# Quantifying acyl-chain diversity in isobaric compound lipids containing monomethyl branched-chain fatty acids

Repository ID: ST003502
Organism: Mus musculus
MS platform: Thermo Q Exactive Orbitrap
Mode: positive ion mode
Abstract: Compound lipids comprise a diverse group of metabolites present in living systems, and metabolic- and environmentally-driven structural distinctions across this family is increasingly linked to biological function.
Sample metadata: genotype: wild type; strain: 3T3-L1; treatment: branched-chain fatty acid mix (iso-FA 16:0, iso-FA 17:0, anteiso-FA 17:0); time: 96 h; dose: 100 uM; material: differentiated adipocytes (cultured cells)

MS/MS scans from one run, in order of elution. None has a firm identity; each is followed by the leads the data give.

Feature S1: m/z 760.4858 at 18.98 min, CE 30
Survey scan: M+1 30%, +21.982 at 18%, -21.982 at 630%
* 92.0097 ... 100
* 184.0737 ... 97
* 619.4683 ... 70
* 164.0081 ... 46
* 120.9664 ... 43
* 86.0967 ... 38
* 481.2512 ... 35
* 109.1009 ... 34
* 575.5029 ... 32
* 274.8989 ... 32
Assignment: The ion is C41H72NNaO8P+. Class: Glycerophospholipids. This scan alone may not settle the call.
Annotated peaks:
  m/z 575.5029 C37H67O4+ (loss of C4H5NNaO4P)
  m/z 164.0081 C2H8NNaO4P+
  m/z 109.1009 C8H13+
  m/z 92.0097 C3H3NNaO+
  m/z 86.0967 C5H12N+

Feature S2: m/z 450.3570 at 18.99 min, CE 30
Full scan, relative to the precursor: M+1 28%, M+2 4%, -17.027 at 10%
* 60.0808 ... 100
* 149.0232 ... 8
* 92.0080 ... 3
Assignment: The ion is C27H48NO4+. This scan alone may not settle the call.
Annotated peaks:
  m/z 149.0232 C8H5O3+
  m/z 60.0808 C3H10N+

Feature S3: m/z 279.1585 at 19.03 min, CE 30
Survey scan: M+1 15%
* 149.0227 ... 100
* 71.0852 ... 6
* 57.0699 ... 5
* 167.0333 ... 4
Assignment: Tentatively MEHP, CCCCC(CC)COC(=O)c1ccccc1C(=O)O (C16H22O4, [M+H]+). Class: Benzene and substituted derivatives.
Chance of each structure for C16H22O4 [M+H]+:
  MEHP, CCCCC(CC)COC(=O)c1ccccc1C(=O)O: 0.66
  Octyl hydrogen phthalate, CCCCCCCCOC(=O)c1ccccc1C(=O)O: 0.04
  not listed: 0.30
Annotated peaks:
  m/z 149.0227 C8H5O3+ (loss of C8H18O)
  m/z 71.0852 C5H11+
  m/z 57.0699 C4H9+

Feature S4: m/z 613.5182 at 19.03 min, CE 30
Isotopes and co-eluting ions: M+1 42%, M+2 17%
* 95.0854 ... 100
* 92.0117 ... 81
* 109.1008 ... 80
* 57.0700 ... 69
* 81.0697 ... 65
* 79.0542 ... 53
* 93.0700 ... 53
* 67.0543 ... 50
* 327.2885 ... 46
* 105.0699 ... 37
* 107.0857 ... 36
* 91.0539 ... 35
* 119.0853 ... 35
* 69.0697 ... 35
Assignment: Best ion formula, uncertain: C40H69O4+.
Annotated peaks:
  m/z 327.2885 C20H39O3+
  m/z 119.0853 C9H11+
  m/z 109.1008 C8H13+
  m/z 107.0857 C8H11+
  m/z 105.0699 C8H9+
  m/z 95.0854 C7H11+
  m/z 93.0700 C7H9+
  m/z 91.0539 C7H7+
  m/z 81.0697 C6H9+
  m/z 79.0542 C6H7+
  m/z 69.0697 C5H9+
  m/z 67.0543 C5H7+
  m/z 57.0700 C4H9+

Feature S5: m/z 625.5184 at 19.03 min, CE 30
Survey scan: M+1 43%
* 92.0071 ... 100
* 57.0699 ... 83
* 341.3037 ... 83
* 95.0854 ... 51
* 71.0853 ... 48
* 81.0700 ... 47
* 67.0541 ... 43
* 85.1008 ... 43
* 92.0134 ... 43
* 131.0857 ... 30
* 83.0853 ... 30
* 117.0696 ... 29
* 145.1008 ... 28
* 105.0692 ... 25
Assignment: Best ion formula, uncertain: C41H69O4+.
Annotated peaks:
  m/z 341.3037 C21H41O3+
  m/z 145.1008 C11H13+
  m/z 131.0857 C10H11+
  m/z 117.0696 C9H9+
  m/z 105.0692 C8H9+
  m/z 95.0854 C7H11+
  m/z 85.1008 C6H13+
  m/z 83.0853 C6H11+
  m/z 81.0700 C6H9+
  m/z 71.0853 C5H11+
  m/z 67.0541 C5H7+
  m/z 57.0699 C4H9+

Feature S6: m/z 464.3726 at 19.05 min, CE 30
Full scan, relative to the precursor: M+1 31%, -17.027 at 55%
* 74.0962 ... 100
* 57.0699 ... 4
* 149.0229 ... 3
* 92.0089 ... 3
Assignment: Best ion formula, uncertain: C28H50NO4+.
Annotated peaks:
  m/z 74.0962 C4H12N+

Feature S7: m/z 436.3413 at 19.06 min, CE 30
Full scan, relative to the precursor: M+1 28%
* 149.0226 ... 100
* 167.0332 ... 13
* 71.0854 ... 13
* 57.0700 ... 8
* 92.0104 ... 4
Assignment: Likely formula C26H42O4 ([M+NH4]+, ion C26H46NO4+). Class: Benzene and substituted derivatives.
Chance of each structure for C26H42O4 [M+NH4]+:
  Dinonyl phthalate, CCCCCCCCCOC(=O)c1ccccc1C(=O)OCCCCCCCCC: 0.11
  Octyl decyl phthalate, CCCCCCCCCCOC(=O)c1ccccc1C(=O)OCCCCCCCC: 0.05
  1-O-heptyl 2-O-undecyl benzene-1,2-dicarboxylate, CCCCCCCCCCCOC(=O)c1ccccc1C(=O)OCCCCCCC: 0.04
  bis(2-ethylheptyl) benzene-1,2-dicarboxylate, CCCCCC(CC)COC(=O)c1ccccc1C(=O)OCC(CC)CCCCC: 0.03
  not listed: 0.77
Annotated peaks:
  m/z 167.0332 C8H7O4+
  m/z 149.0226 C8H5O3+
  m/z 71.0854 C5H11+
  m/z 57.0700 C4H9+

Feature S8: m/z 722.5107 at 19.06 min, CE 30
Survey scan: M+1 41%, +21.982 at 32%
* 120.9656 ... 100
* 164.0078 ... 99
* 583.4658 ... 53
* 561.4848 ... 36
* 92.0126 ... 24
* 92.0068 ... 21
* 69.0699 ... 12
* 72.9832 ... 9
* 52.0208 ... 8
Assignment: Best ion formula, uncertain: C41H73NO7P+. This scan alone may not settle the call.

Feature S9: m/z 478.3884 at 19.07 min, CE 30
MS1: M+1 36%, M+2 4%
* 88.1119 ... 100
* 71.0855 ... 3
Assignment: Best ion formula, uncertain: C29H52NO4+.
Annotated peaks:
  m/z 88.1119 C5H14N+

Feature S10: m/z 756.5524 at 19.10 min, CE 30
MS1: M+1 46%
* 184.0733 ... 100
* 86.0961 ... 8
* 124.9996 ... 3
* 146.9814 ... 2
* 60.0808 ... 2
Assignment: Likely formula C42H78NO8P ([M+H]+, ion C42H79NO8P+). Class: Glycerophospholipids.
Annotated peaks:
  m/z 184.0733 C5H15NO4P+
  m/z 86.0961 C5H12N+

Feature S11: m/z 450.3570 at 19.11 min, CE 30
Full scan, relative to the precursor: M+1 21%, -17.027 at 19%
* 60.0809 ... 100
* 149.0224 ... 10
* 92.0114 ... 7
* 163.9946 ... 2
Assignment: Best ion formula, uncertain: C27H48NO4+. This scan alone may not settle the call.
Annotated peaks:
  m/z 149.0224 C8H5O3+
  m/z 60.0809 C3H10N+

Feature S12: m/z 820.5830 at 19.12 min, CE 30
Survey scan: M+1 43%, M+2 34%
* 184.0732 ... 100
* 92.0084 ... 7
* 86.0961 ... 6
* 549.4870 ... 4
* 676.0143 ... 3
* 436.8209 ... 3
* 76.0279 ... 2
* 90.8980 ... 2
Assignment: Best ion formula, uncertain: C47H83NO8P+.
Annotated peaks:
  m/z 549.4870 C35H65O4+
  m/z 184.0732 C5H15NO4P+
  m/z 86.0961 C5H12N+

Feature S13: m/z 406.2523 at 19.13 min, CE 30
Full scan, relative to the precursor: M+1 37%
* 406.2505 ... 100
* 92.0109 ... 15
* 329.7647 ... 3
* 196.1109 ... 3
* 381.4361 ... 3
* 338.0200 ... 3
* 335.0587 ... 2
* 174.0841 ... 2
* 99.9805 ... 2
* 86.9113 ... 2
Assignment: Best ion formula, uncertain: C30H32N+. This scan alone may not settle the call.

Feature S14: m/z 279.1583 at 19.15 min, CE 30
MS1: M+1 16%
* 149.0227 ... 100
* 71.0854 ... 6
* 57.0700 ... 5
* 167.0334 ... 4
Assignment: Tentatively MEHP, CCCCC(CC)COC(=O)c1ccccc1C(=O)O (C16H22O4, [M+H]+). Class: Benzene and substituted derivatives.
Chance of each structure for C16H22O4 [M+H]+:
  MEHP, CCCCC(CC)COC(=O)c1ccccc1C(=O)O: 0.67
  Octyl hydrogen phthalate, CCCCCCCCOC(=O)c1ccccc1C(=O)O: 0.04
  not listed: 0.29
Annotated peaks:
  m/z 149.0227 C8H5O3+ (loss of C8H18O)
  m/z 71.0854 C5H11+
  m/z 57.0700 C4H9+

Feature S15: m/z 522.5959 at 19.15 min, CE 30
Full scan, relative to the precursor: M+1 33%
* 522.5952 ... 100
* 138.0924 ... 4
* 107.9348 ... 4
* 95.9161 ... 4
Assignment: Best ion formula, uncertain: C36H76N+.

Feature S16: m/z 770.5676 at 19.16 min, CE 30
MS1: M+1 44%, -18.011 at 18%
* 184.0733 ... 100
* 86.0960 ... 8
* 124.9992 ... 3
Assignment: Best ion formula, uncertain: C43H81NO8P+.
Annotated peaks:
  m/z 184.0733 C5H15NO4P+
  m/z 86.0960 C5H12N+

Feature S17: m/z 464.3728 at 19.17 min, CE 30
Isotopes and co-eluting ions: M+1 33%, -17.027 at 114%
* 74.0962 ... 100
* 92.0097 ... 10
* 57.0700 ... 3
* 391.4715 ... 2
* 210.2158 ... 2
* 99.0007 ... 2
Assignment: Best ion formula, uncertain: C28H50NO4+. Class: Steroids and steroid derivatives.
Annotated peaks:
  m/z 74.0962 C4H12N+

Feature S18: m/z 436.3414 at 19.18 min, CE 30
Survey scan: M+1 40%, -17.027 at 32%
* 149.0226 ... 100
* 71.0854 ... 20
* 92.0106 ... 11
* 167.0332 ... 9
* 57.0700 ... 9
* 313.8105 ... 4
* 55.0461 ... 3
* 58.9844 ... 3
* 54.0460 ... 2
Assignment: Likely formula C26H42O4 ([M+NH4]+, ion C26H46NO4+). Class: Benzene and substituted derivatives.
Chance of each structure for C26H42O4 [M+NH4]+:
  Dinonyl phthalate, CCCCCCCCCOC(=O)c1ccccc1C(=O)OCCCCCCCCC: 0.11
  Octyl decyl phthalate, CCCCCCCCCCOC(=O)c1ccccc1C(=O)OCCCCCCCC: 0.05
  1-O-heptyl 2-O-undecyl benzene-1,2-dicarboxylate, CCCCCCCCCCCOC(=O)c1ccccc1C(=O)OCCCCCCC: 0.04
  bis(2-ethylheptyl) benzene-1,2-dicarboxylate, CCCCCC(CC)COC(=O)c1ccccc1C(=O)OCC(CC)CCCCC: 0.03
  not listed: 0.77
Annotated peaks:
  m/z 167.0332 C8H7O4+
  m/z 149.0226 C8H5O3+
  m/z 71.0854 C5H11+
  m/z 57.0700 C4H9+

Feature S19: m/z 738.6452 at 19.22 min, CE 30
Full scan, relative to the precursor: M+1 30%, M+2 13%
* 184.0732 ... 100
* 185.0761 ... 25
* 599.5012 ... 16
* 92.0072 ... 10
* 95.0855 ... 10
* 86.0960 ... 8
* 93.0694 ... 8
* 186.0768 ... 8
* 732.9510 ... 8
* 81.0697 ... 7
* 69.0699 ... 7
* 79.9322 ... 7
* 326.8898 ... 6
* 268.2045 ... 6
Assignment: Fragments with one fitting formula: 95.0855 C7H11+, 93.0694 C7H9+, 86.0960 C5H12N+, 81.0697 C6H9+, 69.0699 C5H9+.

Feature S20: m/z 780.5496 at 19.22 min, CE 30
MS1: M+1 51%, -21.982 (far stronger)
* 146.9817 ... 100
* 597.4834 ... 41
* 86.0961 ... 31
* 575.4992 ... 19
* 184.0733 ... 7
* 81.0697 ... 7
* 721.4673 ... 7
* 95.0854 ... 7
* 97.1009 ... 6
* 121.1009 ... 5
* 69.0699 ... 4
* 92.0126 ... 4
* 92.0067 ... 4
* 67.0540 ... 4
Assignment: Likely formula C42H80NO8P ([M+Na]+, ion C42H80NNaO8P+). Class: Glycerophospholipids.
Annotated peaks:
  m/z 575.4992 C35H68NaO4+
  m/z 146.9817 C2H5NaO4P+
  m/z 121.1009 C9H13+
  m/z 97.1009 C7H13+
  m/z 95.0854 C7H11+
  m/z 86.0961 C5H12N+
  m/z 81.0697 C6H9+
  m/z 69.0699 C5H9+

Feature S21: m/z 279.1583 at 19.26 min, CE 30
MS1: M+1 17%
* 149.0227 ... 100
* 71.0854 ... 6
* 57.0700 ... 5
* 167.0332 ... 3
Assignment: Tentatively MEHP, CCCCC(CC)COC(=O)c1ccccc1C(=O)O (C16H22O4, [M+H]+). Class: Benzene and substituted derivatives.
Chance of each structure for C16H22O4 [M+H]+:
  MEHP, CCCCC(CC)COC(=O)c1ccccc1C(=O)O: 0.66
  Octyl hydrogen phthalate, CCCCCCCCOC(=O)c1ccccc1C(=O)O: 0.04
  not listed: 0.30
Annotated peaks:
  m/z 149.0227 C8H5O3+ (loss of C8H18O)
  m/z 71.0854 C5H11+
  m/z 57.0700 C4H9+

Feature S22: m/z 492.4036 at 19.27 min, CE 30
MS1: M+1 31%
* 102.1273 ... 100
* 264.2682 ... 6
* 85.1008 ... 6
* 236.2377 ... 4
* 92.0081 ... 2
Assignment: Best ion formula, uncertain: C30H54NO4+.
Annotated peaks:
  m/z 264.2682 C18H34N+
  m/z 85.1008 C6H13+

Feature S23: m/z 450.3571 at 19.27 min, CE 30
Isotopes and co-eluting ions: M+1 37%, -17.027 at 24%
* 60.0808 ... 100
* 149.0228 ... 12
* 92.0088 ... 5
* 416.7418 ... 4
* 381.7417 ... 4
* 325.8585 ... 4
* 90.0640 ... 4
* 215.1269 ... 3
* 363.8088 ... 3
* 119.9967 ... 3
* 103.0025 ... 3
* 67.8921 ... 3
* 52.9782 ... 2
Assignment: Best ion formula, uncertain: C27H48NO4+. This scan alone may not settle the call.
Annotated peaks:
  m/z 149.0228 C8H5O3+
  m/z 60.0808 C3H10N+

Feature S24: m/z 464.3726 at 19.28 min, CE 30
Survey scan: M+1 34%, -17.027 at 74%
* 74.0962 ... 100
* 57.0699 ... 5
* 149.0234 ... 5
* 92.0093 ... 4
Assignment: Best ion formula, uncertain: C28H50NO4+.
Annotated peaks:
  m/z 149.0234 C8H5O3+
  m/z 74.0962 C4H12N+
  m/z 57.0699 C4H9+

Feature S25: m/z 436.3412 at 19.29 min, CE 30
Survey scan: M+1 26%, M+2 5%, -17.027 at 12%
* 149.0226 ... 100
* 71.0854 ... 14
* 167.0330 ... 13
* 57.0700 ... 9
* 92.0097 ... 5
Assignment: Likely formula C26H42O4 ([M+NH4]+, ion C26H46NO4+). Class: Benzene and substituted derivatives.
Chance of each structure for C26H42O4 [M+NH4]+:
  Dinonyl phthalate, CCCCCCCCCOC(=O)c1ccccc1C(=O)OCCCCCCCCC: 0.11
  Octyl decyl phthalate, CCCCCCCCCCOC(=O)c1ccccc1C(=O)OCCCCCCCC: 0.05
  1-O-heptyl 2-O-undecyl benzene-1,2-dicarboxylate, CCCCCCCCCCCOC(=O)c1ccccc1C(=O)OCCCCCCC: 0.04
  bis(2-ethylheptyl) benzene-1,2-dicarboxylate, CCCCCC(CC)COC(=O)c1ccccc1C(=O)OCC(CC)CCCCC: 0.03
  not listed: 0.77
Annotated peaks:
  m/z 167.0330 C8H7O4+
  m/z 149.0226 C8H5O3+
  m/z 71.0854 C5H11+
  m/z 57.0700 C4H9+

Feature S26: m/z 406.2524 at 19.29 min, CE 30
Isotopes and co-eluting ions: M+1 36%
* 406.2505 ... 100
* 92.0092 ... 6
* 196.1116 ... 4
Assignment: Best ion formula, uncertain: C30H32N+. This scan alone may not settle the call.

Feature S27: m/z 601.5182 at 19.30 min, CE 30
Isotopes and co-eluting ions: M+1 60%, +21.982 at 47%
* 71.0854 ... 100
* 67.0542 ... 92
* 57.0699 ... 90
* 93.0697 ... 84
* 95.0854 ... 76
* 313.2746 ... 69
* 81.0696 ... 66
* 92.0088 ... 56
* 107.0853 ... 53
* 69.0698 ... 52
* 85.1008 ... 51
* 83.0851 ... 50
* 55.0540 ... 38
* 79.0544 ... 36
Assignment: Likely formula C39H70O5 ([M+H-H2O]+, ion C39H69O4+). Class: Glycerolipids. This scan alone may not settle the call.
Annotated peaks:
  m/z 107.0853 C8H11+
  m/z 95.0854 C7H11+
  m/z 93.0697 C7H9+
  m/z 85.1008 C6H13+
  m/z 83.0851 C6H11+
  m/z 81.0696 C6H9+
  m/z 79.0544 C6H7+
  m/z 71.0854 C5H11+
  m/z 69.0698 C5H9+
  m/z 67.0542 C5H7+
  m/z 57.0699 C4H9+
  m/z 55.0540 C4H7+

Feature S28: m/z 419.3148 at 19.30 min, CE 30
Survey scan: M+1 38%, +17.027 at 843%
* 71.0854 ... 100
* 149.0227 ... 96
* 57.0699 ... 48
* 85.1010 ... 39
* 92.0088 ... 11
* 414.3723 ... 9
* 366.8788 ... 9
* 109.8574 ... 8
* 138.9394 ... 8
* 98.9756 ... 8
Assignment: Likely formula C26H42O4 ([M+H]+, ion C26H43O4+). Class: Benzene and substituted derivatives.
Chance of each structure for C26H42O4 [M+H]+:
  Diisononyl phthalate, CC(C)CCCCCCOC(=O)c1ccccc1C(=O)OCCCCCCC(C)C: 0.30
  Bis(3,5,5-trimethylhexyl) phthalate, CC(CCOC(=O)c1ccccc1C(=O)OCCC(C)CC(C)(C)C)CC(C)(C)C: 0.05
  bis(2,4-dimethylheptyl) benzene-1,2-dicarboxylate, CCCC(C)CC(C)COC(=O)c1ccccc1C(=O)OCC(C)CC(C)CCC: 0.03
  not listed: 0.62
Annotated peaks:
  m/z 149.0227 C8H5O3+
  m/z 85.1010 C6H13+
  m/z 71.0854 C5H11+
  m/z 57.0699 C4H9+

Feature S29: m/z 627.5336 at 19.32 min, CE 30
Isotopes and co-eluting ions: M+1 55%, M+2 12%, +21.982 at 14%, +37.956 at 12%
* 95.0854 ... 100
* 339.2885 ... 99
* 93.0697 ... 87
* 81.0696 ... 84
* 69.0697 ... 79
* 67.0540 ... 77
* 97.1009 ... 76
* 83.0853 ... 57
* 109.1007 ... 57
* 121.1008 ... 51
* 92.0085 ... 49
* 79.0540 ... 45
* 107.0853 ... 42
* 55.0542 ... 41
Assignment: Best ion formula, uncertain: C41H71O4+.
Annotated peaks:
  m/z 339.2885 C21H39O3+
  m/z 121.1008 C9H13+
  m/z 109.1007 C8H13+
  m/z 107.0853 C8H11+
  m/z 97.1009 C7H13+
  m/z 95.0854 C7H11+
  m/z 93.0697 C7H9+
  m/z 83.0853 C6H11+
  m/z 81.0696 C6H9+
  m/z 79.0540 C6H7+
  m/z 69.0697 C5H9+
  m/z 67.0540 C5H7+
  m/z 55.0542 C4H7+
